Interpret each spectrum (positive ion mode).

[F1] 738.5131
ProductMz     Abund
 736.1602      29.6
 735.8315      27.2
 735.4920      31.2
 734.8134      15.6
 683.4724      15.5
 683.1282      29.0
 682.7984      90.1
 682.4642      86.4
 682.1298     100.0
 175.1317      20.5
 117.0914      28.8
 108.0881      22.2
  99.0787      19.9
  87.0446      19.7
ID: Fragments with one fitting formula: 117.0914 C6H13O2+, 87.0446 C4H7O2+. tR 568 s.

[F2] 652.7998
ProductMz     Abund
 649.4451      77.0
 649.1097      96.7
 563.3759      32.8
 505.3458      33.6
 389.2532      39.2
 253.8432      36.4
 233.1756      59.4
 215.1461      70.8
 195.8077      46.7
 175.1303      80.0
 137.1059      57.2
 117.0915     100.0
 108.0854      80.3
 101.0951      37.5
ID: Fragments with one fitting formula: 117.0915 C6H13O2+. tR 570 s.

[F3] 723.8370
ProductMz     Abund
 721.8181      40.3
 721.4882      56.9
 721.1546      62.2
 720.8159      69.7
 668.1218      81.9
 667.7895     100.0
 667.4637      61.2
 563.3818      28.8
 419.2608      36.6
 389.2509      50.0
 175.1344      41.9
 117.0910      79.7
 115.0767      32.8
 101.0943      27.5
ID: Fragments with one fitting formula: 117.0910 C6H13O2+. tR 570 s.

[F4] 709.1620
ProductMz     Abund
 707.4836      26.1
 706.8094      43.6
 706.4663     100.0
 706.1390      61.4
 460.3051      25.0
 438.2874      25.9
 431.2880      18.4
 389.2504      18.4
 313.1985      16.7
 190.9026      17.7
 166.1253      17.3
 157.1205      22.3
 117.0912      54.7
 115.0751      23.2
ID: Fragments with one fitting formula: 117.0912 C6H13O2+, 115.0751 C6H11O2+. tR 571 s.

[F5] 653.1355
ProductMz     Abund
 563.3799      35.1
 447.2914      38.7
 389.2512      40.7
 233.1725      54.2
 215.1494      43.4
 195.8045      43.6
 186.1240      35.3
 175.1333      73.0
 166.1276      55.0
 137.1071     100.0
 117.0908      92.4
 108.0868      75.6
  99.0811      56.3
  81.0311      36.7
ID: Fragments with one fitting formula: 137.1071 C8H13N2+, 117.0908 C6H13O2+, 99.0811 C6H11O+. tR 572 s.

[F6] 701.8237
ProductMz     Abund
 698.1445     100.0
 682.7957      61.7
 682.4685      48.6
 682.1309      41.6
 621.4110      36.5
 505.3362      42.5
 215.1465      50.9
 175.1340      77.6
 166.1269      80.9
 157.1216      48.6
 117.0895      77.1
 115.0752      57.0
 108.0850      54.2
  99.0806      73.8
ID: Fragments with one fitting formula: 115.0752 C6H11O2+, 99.0806 C6H11O+. tR 572 s.

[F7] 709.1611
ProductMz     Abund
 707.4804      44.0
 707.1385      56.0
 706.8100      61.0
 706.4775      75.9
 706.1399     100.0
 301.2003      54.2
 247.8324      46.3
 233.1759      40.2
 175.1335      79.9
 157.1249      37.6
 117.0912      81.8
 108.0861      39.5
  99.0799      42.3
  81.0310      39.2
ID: Fragments with one fitting formula: 117.0912 C6H13O2+. tR 572 s.

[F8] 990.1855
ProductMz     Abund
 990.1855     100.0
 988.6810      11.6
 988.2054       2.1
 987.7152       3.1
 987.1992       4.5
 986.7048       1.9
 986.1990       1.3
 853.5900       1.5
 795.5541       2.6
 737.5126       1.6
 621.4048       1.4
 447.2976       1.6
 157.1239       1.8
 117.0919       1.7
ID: Unassigned. tR 573 s.

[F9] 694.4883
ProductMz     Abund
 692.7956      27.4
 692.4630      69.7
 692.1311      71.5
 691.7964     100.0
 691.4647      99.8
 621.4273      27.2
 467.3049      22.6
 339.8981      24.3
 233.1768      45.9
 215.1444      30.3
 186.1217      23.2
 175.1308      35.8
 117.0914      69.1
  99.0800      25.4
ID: Fragments with one fitting formula: 117.0914 C6H13O2+. tR 574 s.

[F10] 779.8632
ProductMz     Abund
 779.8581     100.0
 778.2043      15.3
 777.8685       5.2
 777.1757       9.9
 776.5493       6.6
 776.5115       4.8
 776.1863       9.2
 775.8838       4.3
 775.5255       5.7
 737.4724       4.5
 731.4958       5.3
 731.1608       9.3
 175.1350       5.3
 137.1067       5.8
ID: Fragments with one fitting formula: 137.1067 C8H13N2+. tR 574 s.

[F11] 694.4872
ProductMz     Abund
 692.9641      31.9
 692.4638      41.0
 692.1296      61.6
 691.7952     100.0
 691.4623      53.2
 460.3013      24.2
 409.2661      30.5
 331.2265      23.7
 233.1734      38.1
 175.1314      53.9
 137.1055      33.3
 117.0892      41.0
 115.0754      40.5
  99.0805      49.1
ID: Fragments with one fitting formula: 115.0754 C6H11O2+, 99.0805 C6H11O+. tR 576 s.

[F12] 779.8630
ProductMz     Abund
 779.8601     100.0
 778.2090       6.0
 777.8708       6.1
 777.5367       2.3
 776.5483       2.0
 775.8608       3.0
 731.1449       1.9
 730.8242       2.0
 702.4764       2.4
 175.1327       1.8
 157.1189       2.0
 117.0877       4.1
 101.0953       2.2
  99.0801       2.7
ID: Fragments with one fitting formula: 99.0801 C6H11O+. tR 577 s.

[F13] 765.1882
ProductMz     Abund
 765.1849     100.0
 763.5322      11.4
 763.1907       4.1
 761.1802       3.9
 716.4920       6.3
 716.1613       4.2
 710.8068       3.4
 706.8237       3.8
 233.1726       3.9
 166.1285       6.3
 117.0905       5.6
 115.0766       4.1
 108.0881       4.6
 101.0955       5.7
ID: Best ion formula, uncertain: C32H38NaO20+. This scan alone may not settle the call. tR 577 s.

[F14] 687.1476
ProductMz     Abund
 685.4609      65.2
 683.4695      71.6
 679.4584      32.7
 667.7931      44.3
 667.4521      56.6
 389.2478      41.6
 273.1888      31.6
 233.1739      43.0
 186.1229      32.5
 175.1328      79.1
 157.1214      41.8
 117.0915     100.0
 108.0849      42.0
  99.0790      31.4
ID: Fragments with one fitting formula: 117.0915 C6H13O2+. tR 578 s.

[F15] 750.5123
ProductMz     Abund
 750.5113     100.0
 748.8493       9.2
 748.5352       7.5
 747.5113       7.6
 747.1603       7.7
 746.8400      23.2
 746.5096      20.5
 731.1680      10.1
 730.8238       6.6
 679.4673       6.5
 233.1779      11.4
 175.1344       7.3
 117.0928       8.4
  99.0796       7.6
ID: No annotation. tR 578 s.

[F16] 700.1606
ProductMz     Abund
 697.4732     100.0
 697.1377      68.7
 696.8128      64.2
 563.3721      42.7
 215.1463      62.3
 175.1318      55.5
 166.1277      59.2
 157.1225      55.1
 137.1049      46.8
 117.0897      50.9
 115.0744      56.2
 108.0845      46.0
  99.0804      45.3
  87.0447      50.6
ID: Fragments with one fitting formula: 157.1225 C9H17O2+, 99.0804 C6H11O+, 87.0447 C4H7O2+. tR 578 s.

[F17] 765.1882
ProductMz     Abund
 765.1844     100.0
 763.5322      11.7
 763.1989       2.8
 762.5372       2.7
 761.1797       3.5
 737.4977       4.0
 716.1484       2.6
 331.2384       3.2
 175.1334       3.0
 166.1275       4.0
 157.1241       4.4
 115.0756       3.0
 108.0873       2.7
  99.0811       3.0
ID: Best ion formula, uncertain: C32H38NaO20+. This scan alone may not settle the call. tR 579 s.

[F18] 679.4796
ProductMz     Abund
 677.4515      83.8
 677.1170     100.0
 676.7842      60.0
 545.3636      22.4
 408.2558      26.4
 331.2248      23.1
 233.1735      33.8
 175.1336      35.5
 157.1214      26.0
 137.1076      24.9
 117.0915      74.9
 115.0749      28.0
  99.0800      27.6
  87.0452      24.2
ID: Fragments with one fitting formula: 137.1076 C8H13N2+, 117.0915 C6H13O2+. tR 580 s.

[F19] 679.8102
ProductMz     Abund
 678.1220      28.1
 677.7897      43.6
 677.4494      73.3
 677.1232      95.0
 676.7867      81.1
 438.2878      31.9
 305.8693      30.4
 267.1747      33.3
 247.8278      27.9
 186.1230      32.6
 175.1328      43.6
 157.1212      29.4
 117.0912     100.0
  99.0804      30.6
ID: Fragments with one fitting formula: 117.0912 C6H13O2+, 99.0804 C6H11O+. tR 581 s.

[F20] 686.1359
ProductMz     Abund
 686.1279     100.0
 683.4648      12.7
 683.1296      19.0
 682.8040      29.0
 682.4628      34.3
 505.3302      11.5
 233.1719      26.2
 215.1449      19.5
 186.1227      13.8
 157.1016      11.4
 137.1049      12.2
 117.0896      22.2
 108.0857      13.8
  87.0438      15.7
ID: Fragments with one fitting formula: 157.1016 C12H13+, 87.0438 C4H7O2+. tR 581 s.

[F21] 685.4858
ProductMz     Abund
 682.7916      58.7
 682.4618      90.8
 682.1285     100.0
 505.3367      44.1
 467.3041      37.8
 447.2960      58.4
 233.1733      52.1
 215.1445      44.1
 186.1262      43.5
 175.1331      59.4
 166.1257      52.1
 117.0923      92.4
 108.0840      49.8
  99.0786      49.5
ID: No annotation. tR 582 s.

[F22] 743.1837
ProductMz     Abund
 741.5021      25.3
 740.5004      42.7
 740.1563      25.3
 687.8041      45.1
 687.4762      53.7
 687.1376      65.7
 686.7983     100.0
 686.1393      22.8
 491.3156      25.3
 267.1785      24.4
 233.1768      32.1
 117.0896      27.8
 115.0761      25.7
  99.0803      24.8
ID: Fragments with one fitting formula: 99.0803 C6H11O+. tR 583 s.

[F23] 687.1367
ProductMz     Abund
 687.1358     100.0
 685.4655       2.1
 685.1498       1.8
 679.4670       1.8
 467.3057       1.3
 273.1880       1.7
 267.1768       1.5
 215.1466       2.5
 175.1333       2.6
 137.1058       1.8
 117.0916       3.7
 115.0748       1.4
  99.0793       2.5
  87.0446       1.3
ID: Fragments with one fitting formula: 117.0916 C6H13O2+, 87.0446 C4H7O2+. tR 585 s.

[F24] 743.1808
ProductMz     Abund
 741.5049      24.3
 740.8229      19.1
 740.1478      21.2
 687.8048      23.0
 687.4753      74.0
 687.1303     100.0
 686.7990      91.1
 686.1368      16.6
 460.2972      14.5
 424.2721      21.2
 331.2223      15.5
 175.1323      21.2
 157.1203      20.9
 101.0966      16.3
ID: Fragments with one fitting formula: 101.0966 C6H13O+. tR 586 s.

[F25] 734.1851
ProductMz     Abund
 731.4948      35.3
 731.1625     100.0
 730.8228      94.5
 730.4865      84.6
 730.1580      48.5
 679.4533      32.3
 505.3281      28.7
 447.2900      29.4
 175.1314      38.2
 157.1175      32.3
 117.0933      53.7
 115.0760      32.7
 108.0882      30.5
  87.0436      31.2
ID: Fragments with one fitting formula: 115.0760 C6H11O2+, 87.0436 C4H7O2+. tR 589 s.

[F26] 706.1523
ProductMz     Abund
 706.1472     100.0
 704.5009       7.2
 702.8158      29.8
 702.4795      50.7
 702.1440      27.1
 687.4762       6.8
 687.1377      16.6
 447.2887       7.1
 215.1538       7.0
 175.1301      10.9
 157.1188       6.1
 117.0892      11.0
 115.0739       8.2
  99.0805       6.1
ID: Fragments with one fitting formula: 99.0805 C6H11O+. tR 591 s.

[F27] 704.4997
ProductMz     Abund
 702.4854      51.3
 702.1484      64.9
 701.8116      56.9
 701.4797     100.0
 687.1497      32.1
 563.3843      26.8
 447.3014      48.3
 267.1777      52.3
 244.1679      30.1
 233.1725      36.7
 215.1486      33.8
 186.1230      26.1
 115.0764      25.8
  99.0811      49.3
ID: Fragments with one fitting formula: 99.0811 C6H11O+. tR 596 s.

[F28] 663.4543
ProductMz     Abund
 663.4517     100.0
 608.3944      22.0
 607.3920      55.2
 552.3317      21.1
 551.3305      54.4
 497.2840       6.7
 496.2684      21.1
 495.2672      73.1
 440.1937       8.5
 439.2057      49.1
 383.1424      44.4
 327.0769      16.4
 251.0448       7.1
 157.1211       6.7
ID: Likely Tris(2,4-di-tert-butylphenyl)phosphate, CC(C)(C)c1ccc(OP(=O)(Oc2ccc(C(C)(C)C)cc2C(C)(C)C)Oc2ccc(C(C)(C)C)cc2C(C)(C)C)c(C(C)(C)C)c1 (C42H63O4P, [M+H]+). tR 603 s.

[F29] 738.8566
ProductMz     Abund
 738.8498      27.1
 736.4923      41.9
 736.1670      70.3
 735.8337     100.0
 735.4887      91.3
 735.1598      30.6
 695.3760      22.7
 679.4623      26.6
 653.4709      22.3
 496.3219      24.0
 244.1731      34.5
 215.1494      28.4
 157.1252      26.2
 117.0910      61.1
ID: Fragments with one fitting formula: 117.0910 C6H13O2+. tR 605 s.
